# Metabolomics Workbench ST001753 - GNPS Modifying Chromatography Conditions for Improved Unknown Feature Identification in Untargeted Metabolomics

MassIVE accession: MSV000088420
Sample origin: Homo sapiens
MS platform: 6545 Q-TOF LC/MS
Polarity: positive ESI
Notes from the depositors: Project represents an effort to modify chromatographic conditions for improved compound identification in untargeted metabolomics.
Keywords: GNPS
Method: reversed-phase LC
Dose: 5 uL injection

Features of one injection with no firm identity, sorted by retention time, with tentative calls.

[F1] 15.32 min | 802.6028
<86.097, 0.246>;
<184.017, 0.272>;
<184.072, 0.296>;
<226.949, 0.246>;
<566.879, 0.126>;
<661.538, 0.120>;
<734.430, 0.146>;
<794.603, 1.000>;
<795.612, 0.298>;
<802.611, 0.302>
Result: Fragments with one fitting formula: 86.097 C5H12N+. Formula: undetermined. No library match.

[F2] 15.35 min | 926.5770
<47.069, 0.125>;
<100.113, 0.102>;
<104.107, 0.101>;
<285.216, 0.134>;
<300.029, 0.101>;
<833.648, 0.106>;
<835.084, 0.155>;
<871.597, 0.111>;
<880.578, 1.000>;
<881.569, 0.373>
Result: Fragments with one fitting formula: 104.107 C5H14NO+, 100.113 C6H14N+. Formula: undetermined. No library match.

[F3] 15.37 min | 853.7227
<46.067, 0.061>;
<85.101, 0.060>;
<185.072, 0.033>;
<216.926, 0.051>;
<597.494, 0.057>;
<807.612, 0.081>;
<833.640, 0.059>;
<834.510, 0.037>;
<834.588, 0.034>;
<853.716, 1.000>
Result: Fragments with one fitting formula: 85.101 C6H13+. Formula: undetermined. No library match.
